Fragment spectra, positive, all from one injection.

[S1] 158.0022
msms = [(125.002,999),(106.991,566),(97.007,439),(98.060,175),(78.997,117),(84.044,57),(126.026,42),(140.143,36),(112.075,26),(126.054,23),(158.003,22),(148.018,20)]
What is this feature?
No annotation. tR 138 s.

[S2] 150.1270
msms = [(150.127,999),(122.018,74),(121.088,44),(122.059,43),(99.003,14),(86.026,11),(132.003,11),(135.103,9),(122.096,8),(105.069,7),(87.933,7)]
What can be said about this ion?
Composition C10H16N+; not identified further. tR 155 s.

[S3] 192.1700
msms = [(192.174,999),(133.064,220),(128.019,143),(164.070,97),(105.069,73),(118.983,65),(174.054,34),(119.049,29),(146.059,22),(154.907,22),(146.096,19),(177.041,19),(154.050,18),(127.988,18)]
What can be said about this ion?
Unknown. tR 155 s.

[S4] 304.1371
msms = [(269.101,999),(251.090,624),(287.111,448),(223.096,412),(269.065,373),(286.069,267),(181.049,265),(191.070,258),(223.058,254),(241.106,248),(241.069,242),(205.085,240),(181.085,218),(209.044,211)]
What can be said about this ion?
C13H22NO7+; most likely C13H18O7 as [M+NH4]+. No structure assigned. tR 168 s.
Assigned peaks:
  287.111 C13H19O7+
  269.101 C13H17O6+
  251.090 C13H15O5+
  241.106 C12H17O5+
  241.069 C11H13O6+
  223.096 C12H15O4+
  223.058 C11H11O5+
  209.044 C10H9O5+
  205.085 C12H13O3+
  191.070 C11H11O3+
  181.085 C10H13O3+

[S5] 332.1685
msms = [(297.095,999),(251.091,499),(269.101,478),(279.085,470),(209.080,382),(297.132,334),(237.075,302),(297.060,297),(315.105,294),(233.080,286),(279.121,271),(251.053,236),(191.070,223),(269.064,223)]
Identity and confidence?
Neutral losses: H2O + NH3 to 297.132. tR 171 s.

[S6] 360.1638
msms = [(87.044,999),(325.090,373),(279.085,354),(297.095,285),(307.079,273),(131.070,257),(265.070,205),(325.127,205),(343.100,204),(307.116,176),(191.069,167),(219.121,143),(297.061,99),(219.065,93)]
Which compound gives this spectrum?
Ion formula probably C16H26NO8+. tR 177 s.
Assigned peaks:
  325.127 C16H21O7+
  307.116 C16H19O6+
  297.095 C14H17O7+
  279.085 C14H15O6+
  265.070 C13H13O6+
  219.121 C10H19O5+
  191.069 C11H11O3+
  131.070 C6H11O3+
  87.044 C4H7O2+

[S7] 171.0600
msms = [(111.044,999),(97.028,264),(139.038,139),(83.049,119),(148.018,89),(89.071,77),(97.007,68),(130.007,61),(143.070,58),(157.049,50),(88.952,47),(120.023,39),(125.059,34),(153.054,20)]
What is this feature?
Low-mass fragments fit 83.049 C5H7O+. tR 177 s.

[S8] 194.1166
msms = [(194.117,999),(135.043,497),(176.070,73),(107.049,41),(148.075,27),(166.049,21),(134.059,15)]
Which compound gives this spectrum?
[M]+ of C11H16NO2; a weak lead is (4-carboxyphenyl)methyl-trimethylazanium, C[N+](C)(C)Cc1ccc(C(=O)O)cc1 or something close to it. tR 190 s.
Assigned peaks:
  194.117 C11H16NO2+ precursor
  148.075 C9H10NO+
  135.043 C8H7O2+
  107.049 C7H7O+
Ranked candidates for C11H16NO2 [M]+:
  0.33 (4-carboxyphenyl)methyl-trimethylazanium, C[N+](C)(C)Cc1ccc(C(=O)O)cc1
  0.06 (3-carboxyphenyl)methyl-trimethylazanium, C[N+](C)(C)Cc1cccc(C(=O)O)c1
  0.61 something else

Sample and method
Source given for the study: environmental samples
Acquired on: Q Exactive
Extract: solid phase extraction (PPL), methanol
Method: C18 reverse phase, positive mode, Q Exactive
Material: soil dissolved organic matter
Data set: Soil DOM
MassIVE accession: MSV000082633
